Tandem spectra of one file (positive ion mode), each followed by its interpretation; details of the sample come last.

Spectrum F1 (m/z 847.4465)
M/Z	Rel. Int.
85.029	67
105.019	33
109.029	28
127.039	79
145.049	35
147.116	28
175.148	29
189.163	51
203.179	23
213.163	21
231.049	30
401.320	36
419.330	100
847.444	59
Best ion formula, uncertain: C41H68NO17+. What was isolated is the M+1 isotope of that ion. Estimated probability 0.66. tR 325 s.

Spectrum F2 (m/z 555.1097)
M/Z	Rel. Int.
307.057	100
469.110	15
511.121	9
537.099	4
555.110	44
Likely Biochanin A 7-(6-malonylglucoside), COc1ccc(-c2coc3cc(OC4OC(COC(=O)CC(=O)O)C(O)C(O)C4O)cc(O)c3c2=O)cc1 or a close isomer (C25H24O13, [M+Na]+). Estimated probability 0.71. tR 366 s.
Chance of each structure for C25H24O13 [M+Na]+: Biochanin A 7-(6-malonylglucoside), COc1ccc(-c2coc3cc(OC4OC(COC(=O)CC(=O)O)C(O)C(O)C4O)cc(O)c3c2=O)cc1 11%; COc1ccc(-c2cc(=O)c3c(O)cc(OC4OC(COC(=O)CC(=O)O)C(O)C(O)C4O)cc3o2)cc1 7%; none of these 82%
Peak formulas, by exact mass: m/z 555.110 C25H24NaO13+ (precursor); m/z 511.121 C24H24NaO11+; m/z 469.110 C22H22NaO10+; m/z 307.057 C16H12NaO5+

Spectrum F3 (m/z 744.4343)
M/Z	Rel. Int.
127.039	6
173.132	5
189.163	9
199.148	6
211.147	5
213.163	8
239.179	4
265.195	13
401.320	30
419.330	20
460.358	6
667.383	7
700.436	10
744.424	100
Small ions: 173.132 C13H17+, 127.039 C6H7O3+. tR 351 s.

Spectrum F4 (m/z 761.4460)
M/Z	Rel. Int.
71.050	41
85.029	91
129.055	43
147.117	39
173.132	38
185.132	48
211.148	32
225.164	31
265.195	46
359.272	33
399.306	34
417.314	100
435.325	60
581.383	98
Best ion formula, uncertain: C42H65O12+. Estimated probability 0.61. tR 299 s.
Peak formulas, by exact mass: m/z 581.383 C36H53O6+; m/z 435.325 C30H43O2+; m/z 417.314 C30H41O+; m/z 399.306 C30H39+; m/z 359.272 C27H35+; m/z 265.195 C20H25+; m/z 225.164 C17H21+; m/z 211.148 C16H19+; m/z 185.132 C14H17+; m/z 173.132 C13H17+; m/z 147.117 C11H15+; m/z 129.055 C6H9O3+; m/z 85.029 C4H5O2+; m/z 71.050 C4H7O+

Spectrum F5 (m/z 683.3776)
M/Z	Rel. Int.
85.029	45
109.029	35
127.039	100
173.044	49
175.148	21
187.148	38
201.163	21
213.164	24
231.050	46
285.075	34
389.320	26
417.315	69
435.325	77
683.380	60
Best ion formula, uncertain: C39H55O10+. Another ion of the same compound would help confirm this. Estimated probability 0.86. tR 375 s.
Peak formulas, by exact mass: m/z 683.380 C39H55O10+ (precursor); m/z 435.325 C30H43O2+; m/z 417.315 C30H41O+; m/z 389.320 C29H41+; m/z 285.075 C16H13O5+; m/z 231.050 C9H11O7+; m/z 213.164 C16H21+; m/z 201.163 C15H21+; m/z 187.148 C14H19+; m/z 175.148 C13H19+; m/z 173.044 C7H9O5+; m/z 127.039 C6H7O3+; m/z 109.029 C6H5O2+; m/z 85.029 C4H5O2+

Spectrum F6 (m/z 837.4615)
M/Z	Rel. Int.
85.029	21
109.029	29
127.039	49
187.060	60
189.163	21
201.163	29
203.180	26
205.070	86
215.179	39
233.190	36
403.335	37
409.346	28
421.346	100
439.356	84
Ion C44H69O15+, likely [M+H]+ of C44H68O15; structure open. Estimated probability 0.76. tR 385 s.
Peak formulas, by exact mass: m/z 439.356 C30H47O2+; m/z 421.346 C30H45O+; m/z 409.346 C29H45O+; m/z 403.335 C30H43+; m/z 233.190 C16H25O+; m/z 215.179 C16H23+; m/z 205.070 C8H13O6+; m/z 203.180 C15H23+; m/z 201.163 C15H21+; m/z 189.163 C14H21+; m/z 187.060 C8H11O5+; m/z 127.039 C6H7O3+; m/z 109.029 C6H5O2+; m/z 85.029 C4H5O2+

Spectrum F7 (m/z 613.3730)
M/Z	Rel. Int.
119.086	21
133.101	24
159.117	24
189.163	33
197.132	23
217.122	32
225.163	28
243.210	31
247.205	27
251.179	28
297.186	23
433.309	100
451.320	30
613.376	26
Best ion formula, uncertain: C36H53O8+. Estimated probability 0.65. tR 297 s.
Peak formulas, by exact mass: m/z 613.376 C36H53O8+ (precursor); m/z 451.320 C30H43O3+; m/z 433.309 C30H41O2+; m/z 251.179 C19H23+; m/z 247.205 C17H27O+; m/z 243.210 C18H27+; m/z 225.163 C17H21+; m/z 217.122 C14H17O2+; m/z 197.132 C15H17+; m/z 189.163 C14H21+; m/z 159.117 C12H15+; m/z 133.101 C10H13+; m/z 119.086 C9H11+

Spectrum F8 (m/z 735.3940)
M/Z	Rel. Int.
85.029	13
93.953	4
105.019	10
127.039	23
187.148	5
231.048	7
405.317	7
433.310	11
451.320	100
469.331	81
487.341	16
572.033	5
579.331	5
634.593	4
Best ion formula, uncertain: C39H59O13+. Estimated probability 0.83. tR 365 s.
Peak formulas, by exact mass: m/z 487.341 C30H47O5+; m/z 469.331 C30H45O4+; m/z 451.320 C30H43O3+; m/z 433.310 C30H41O2+; m/z 187.148 C14H19+; m/z 127.039 C6H7O3+; m/z 105.019 C3H5O4+; m/z 85.029 C4H5O2+

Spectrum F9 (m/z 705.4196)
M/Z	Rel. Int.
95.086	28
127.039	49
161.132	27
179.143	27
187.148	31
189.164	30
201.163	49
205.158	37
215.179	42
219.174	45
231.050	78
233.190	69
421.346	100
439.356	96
Ion C39H61O11+, likely [M+H]+ of C39H60O11; structure open. Estimated probability 0.84. tR 418 s.
Peak formulas, by exact mass: m/z 439.356 C30H47O2+; m/z 421.346 C30H45O+; m/z 233.190 C16H25O+; m/z 231.050 C9H11O7+; m/z 219.174 C15H23O+; m/z 215.179 C16H23+; m/z 205.158 C14H21O+; m/z 201.163 C15H21+; m/z 189.164 C14H21+; m/z 187.148 C14H19+; m/z 179.143 C12H19O+; m/z 161.132 C12H17+; m/z 127.039 C6H7O3+; m/z 95.086 C7H11+

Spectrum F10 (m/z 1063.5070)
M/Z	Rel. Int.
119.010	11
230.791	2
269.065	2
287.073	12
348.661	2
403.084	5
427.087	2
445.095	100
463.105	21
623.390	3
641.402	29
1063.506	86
Best ion formula, uncertain: C52H80NaO21+. Estimated probability 0.81. tR 407 s.
Peak formulas, by exact mass: m/z 1063.506 C52H80NaO21+ (precursor); m/z 463.105 C16H24NaO14+; m/z 445.095 C16H22NaO13+; m/z 403.084 C14H20NaO12+; m/z 287.073 C10H16NaO8+; m/z 119.010 C5H4NaO2+

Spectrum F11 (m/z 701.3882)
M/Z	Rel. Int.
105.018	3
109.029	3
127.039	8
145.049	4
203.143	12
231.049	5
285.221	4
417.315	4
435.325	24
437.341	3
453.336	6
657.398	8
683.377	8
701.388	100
Best ion formula, uncertain: C39H57O11+. Estimated probability 0.90. tR 408 s.
Peak formulas, by exact mass: m/z 701.388 C39H57O11+ (precursor); m/z 683.377 C39H55O10+; m/z 657.398 C38H57O9+; m/z 453.336 C30H45O3+; m/z 437.341 C30H45O2+; m/z 435.325 C30H43O2+; m/z 417.315 C30H41O+; m/z 285.221 C20H29O+; m/z 231.049 C9H11O7+; m/z 203.143 C14H19O+; m/z 145.049 C6H9O4+; m/z 127.039 C6H7O3+; m/z 109.029 C6H5O2+; m/z 105.018 C3H5O4+

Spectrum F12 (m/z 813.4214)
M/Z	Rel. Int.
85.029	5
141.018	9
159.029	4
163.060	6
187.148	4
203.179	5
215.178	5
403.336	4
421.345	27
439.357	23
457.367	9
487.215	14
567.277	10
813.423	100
Best ion formula, uncertain: C39H66NaO16+. Another ion of the same compound would help confirm this. Estimated probability 0.50. tR 364 s.
Peak formulas, by exact mass: m/z 813.423 C39H66NaO16+ (precursor); m/z 439.357 C30H47O2+; m/z 403.336 C30H43+; m/z 215.178 C16H23+; m/z 203.179 C15H23+; m/z 187.148 C14H19+; m/z 163.060 C6H11O5+; m/z 159.029 C6H7O5+; m/z 141.018 C6H5O4+; m/z 85.029 C4H5O2+

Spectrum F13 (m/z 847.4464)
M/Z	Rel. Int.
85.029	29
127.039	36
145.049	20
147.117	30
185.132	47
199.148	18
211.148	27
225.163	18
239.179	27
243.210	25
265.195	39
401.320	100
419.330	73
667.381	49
Best ion formula, uncertain: C43H68NaO15+. Another ion of the same compound would help confirm this. Estimated probability 0.56. tR 295 s.
Peak formulas, by exact mass: m/z 667.381 C37H56NaO9+; m/z 419.330 C30H43O+; m/z 401.320 C30H41+; m/z 265.195 C20H25+; m/z 243.210 C18H27+; m/z 239.179 C18H23+; m/z 225.163 C17H21+; m/z 211.148 C16H19+; m/z 199.148 C15H19+; m/z 185.132 C14H17+; m/z 147.117 C11H15+; m/z 145.049 C6H9O4+; m/z 127.039 C6H7O3+; m/z 85.029 C4H5O2+

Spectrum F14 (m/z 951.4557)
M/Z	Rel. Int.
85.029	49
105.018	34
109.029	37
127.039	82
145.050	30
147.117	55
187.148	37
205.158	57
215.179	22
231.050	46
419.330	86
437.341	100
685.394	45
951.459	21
Best ion formula, uncertain: C46H72NaO19+. Another ion of the same compound would help confirm this. Estimated probability 0.83. tR 397 s.
Peak formulas, by exact mass: m/z 951.459 C46H72NaO19+ (precursor); m/z 437.341 C30H45O2+; m/z 419.330 C30H43O+; m/z 231.050 C9H11O7+; m/z 215.179 C16H23+; m/z 205.158 C14H21O+; m/z 187.148 C14H19+; m/z 147.117 C11H15+; m/z 145.050 C6H9O4+; m/z 127.039 C6H7O3+; m/z 109.029 C6H5O2+; m/z 105.018 C3H5O4+; m/z 85.029 C4H5O2+

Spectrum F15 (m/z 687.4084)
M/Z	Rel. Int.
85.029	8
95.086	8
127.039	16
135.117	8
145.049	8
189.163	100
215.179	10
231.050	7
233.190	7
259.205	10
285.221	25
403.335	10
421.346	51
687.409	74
Best ion formula, uncertain: C39H59O10+. Estimated probability 0.81. tR 432 s.
Peak formulas, by exact mass: m/z 687.409 C39H59O10+ (precursor); m/z 421.346 C30H45O+; m/z 403.335 C30H43+; m/z 285.221 C20H29O+; m/z 259.205 C18H27O+; m/z 233.190 C16H25O+; m/z 231.050 C9H11O7+; m/z 215.179 C16H23+; m/z 189.163 C14H21+; m/z 145.049 C6H9O4+; m/z 135.117 C10H15+; m/z 127.039 C6H7O3+; m/z 95.086 C7H11+; m/z 85.029 C4H5O2+

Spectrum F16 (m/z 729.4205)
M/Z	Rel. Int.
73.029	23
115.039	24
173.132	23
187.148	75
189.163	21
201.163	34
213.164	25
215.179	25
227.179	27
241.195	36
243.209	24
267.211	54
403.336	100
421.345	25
Best ion formula, uncertain: C41H61O11+. Estimated probability 0.60. tR 394 s.
Peak formulas, by exact mass: m/z 421.345 C30H45O+; m/z 403.336 C30H43+; m/z 267.211 C20H27+; m/z 241.195 C18H25+; m/z 227.179 C17H23+; m/z 215.179 C16H23+; m/z 213.164 C16H21+; m/z 201.163 C15H21+; m/z 189.163 C14H21+; m/z 187.148 C14H19+; m/z 173.132 C13H17+; m/z 115.039 C5H7O3+; m/z 73.029 C3H5O2+

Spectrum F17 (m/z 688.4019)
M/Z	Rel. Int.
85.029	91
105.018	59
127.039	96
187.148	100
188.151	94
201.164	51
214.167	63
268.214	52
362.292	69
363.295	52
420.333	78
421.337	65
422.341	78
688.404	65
Small ions: 127.039 C6H7O3+, 105.018 C3H5O4+, 85.029 C4H5O2+. tR 396 s.

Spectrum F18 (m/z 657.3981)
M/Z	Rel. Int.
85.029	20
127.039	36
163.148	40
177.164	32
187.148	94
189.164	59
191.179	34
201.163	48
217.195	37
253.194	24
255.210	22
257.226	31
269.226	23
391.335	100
Best ion formula, uncertain: C38H57O9+. Estimated probability 0.82. tR 432 s.
Peak formulas, by exact mass: m/z 391.335 C29H43+; m/z 269.226 C20H29+; m/z 257.226 C19H29+; m/z 255.210 C19H27+; m/z 253.194 C19H25+; m/z 217.195 C16H25+; m/z 201.163 C15H21+; m/z 191.179 C14H23+; m/z 189.164 C14H21+; m/z 187.148 C14H19+; m/z 177.164 C13H21+; m/z 163.148 C12H19+; m/z 127.039 C6H7O3+; m/z 85.029 C4H5O2+

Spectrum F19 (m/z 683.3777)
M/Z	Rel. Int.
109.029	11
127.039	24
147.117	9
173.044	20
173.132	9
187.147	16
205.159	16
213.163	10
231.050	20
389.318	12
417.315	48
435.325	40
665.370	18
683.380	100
Best ion formula, uncertain: C39H55O10+. Estimated probability 0.60. tR 345 s.
Peak formulas, by exact mass: m/z 683.380 C39H55O10+ (precursor); m/z 665.370 C39H53O9+; m/z 435.325 C30H43O2+; m/z 417.315 C30H41O+; m/z 389.318 C29H41+; m/z 231.050 C9H11O7+; m/z 213.163 C16H21+; m/z 205.159 C14H21O+; m/z 187.147 C14H19+; m/z 173.132 C13H17+; m/z 173.044 C7H9O5+; m/z 147.117 C11H15+; m/z 127.039 C6H7O3+; m/z 109.029 C6H5O2+

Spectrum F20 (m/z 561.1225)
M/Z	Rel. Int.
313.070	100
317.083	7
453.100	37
Best ion formula, uncertain: C26H25O14+. Estimated probability 0.52. tR 331 s.
Peak formulas, by exact mass: m/z 313.070 C17H13O6+

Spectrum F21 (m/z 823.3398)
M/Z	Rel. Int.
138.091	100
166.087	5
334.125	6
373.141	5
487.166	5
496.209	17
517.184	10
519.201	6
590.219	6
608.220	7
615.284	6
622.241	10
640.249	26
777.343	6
Ion C41H51N4O14+, likely [M+H]+ of C41H50N4O14; structure open. A better scan would help confirm this. Estimated probability 0.85. tR 308 s.
Peak formulas, by exact mass: m/z 640.249 C32H38N3O11+; m/z 622.241 C32H36N3O10+; m/z 615.284 C39H39N2O5+; m/z 590.219 C24H36N3O14+; m/z 519.201 C30H31O8+; m/z 487.166 C19H27N4O11+; m/z 373.141 C19H21N2O6+; m/z 166.087 C9H12NO2+; m/z 138.091 C8H12NO+

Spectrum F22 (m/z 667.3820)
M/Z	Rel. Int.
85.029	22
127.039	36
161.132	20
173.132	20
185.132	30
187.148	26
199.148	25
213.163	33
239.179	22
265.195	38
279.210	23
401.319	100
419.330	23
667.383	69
Best ion formula, uncertain: C37H56NaO9+. Another ion of the same compound would help confirm this. Estimated probability 0.54. tR 351 s.
Peak formulas, by exact mass: m/z 667.383 C37H56NaO9+ (precursor); m/z 401.319 C30H41+; m/z 279.210 C21H27+; m/z 265.195 C20H25+; m/z 239.179 C18H23+; m/z 213.163 C16H21+; m/z 199.148 C15H19+; m/z 187.148 C14H19+; m/z 185.132 C14H17+; m/z 173.132 C13H17+; m/z 161.132 C12H17+; m/z 127.039 C6H7O3+; m/z 85.029 C4H5O2+

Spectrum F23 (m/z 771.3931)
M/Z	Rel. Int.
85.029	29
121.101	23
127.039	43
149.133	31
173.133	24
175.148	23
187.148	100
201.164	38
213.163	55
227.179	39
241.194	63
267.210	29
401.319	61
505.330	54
Small ions: 173.133 C13H17+, 149.133 C11H17+, 127.039 C6H7O3+, 85.029 C4H5O2+. tR 354 s.

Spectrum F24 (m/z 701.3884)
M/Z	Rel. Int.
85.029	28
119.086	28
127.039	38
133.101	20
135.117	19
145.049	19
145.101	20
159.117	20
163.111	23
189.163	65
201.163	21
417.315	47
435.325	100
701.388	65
Best ion formula, uncertain: C39H57O11+. Estimated probability 0.90. tR 293 s.
Peak formulas, by exact mass: m/z 701.388 C39H57O11+ (precursor); m/z 435.325 C30H43O2+; m/z 417.315 C30H41O+; m/z 201.163 C15H21+; m/z 189.163 C14H21+; m/z 163.111 C11H15O+; m/z 159.117 C12H15+; m/z 145.101 C11H13+; m/z 145.049 C6H9O4+; m/z 135.117 C10H15+; m/z 133.101 C10H13+; m/z 127.039 C6H7O3+; m/z 119.086 C9H11+; m/z 85.029 C4H5O2+

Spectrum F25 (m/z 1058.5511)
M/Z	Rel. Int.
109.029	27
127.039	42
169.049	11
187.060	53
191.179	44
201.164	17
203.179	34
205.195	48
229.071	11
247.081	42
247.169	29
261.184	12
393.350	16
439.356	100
Ion C52H84NO21+, likely [M+NH4]+ of C52H80O21; structure open. Estimated probability 0.79. tR 407 s.
Peak formulas, by exact mass: m/z 439.356 C30H47O2+; m/z 393.350 C29H45+; m/z 261.184 C17H25O2+; m/z 247.169 C16H23O2+; m/z 247.081 C10H15O7+; m/z 229.071 C10H13O6+; m/z 205.195 C15H25+; m/z 203.179 C15H23+; m/z 201.164 C15H21+; m/z 191.179 C14H23+; m/z 187.060 C8H11O5+; m/z 169.049 C8H9O4+; m/z 127.039 C6H7O3+; m/z 109.029 C6H5O2+

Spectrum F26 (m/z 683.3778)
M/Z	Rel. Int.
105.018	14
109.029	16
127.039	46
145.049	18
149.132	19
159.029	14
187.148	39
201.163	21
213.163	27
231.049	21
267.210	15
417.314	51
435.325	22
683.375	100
Best ion formula, uncertain: C39H55O10+. Another ion of the same compound would help confirm this. Estimated probability 0.87. tR 409 s.
Peak formulas, by exact mass: m/z 683.375 C39H55O10+ (precursor); m/z 435.325 C30H43O2+; m/z 417.314 C30H41O+; m/z 267.210 C20H27+; m/z 231.049 C9H11O7+; m/z 213.163 C16H21+; m/z 201.163 C15H21+; m/z 187.148 C14H19+; m/z 159.029 C6H7O5+; m/z 149.132 C11H17+; m/z 145.049 C6H9O4+; m/z 127.039 C6H7O3+; m/z 109.029 C6H5O2+; m/z 105.018 C3H5O4+

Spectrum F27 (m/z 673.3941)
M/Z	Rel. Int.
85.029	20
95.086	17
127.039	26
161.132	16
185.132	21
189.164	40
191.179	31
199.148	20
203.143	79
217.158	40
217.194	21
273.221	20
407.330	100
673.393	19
Ion C38H57O10+, likely [M+H]+ of C38H56O10; structure open. Estimated probability 0.71. tR 310 s.
Peak formulas, by exact mass: m/z 673.393 C38H57O10+ (precursor); m/z 407.330 C29H43O+; m/z 273.221 C19H29O+; m/z 217.194 C16H25+; m/z 217.158 C15H21O+; m/z 203.143 C14H19O+; m/z 199.148 C15H19+; m/z 191.179 C14H23+; m/z 189.164 C14H21+; m/z 185.132 C14H17+; m/z 161.132 C12H17+; m/z 127.039 C6H7O3+; m/z 95.086 C7H11+; m/z 85.029 C4H5O2+

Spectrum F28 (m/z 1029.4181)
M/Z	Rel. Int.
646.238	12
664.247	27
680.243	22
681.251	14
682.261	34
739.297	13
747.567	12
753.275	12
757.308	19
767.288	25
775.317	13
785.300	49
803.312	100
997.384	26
Best ion formula, uncertain: C48H69O24+. Another ion of the same compound would help confirm this. tR 305 s.

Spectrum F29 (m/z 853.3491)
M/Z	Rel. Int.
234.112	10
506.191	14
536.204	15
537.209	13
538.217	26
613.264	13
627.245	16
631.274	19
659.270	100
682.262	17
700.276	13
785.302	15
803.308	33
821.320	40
Best ion formula, uncertain: C42H53N4O15+. Estimated probability 0.58. tR 316 s.
Chance of each structure for C42H52N4O15 [M+H]+: COC1C=COC2(C)Oc3c(C)c(O)c4c(O)c(cc(OCC(=O)NN5C(=O)CNC5=O)c4c3C2=O)NC(=O)C(C)=CC=CC(C)C(O)C(C)C(O)C(C)C(OC(C)=O)C1C 14%; none of these 86%
Peak formulas, by exact mass: m/z 821.320 C41H49N4O14+; m/z 785.302 C41H45N4O12+; m/z 700.276 C39H42NO11+; m/z 538.217 C28H32N3O8+; m/z 537.209 C25H33N2O11+; m/z 536.204 C28H30N3O8+; m/z 506.191 C27H28N3O7+; m/z 234.112 C13H16NO3+

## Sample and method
Organism: Cladrastis kentukea
Mass spectrometer: Orbitrap Fusion
Material: leaf
Setting: botanical garden, adult live plants
Title: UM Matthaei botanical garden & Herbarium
Keywords: Plant peptides
Repository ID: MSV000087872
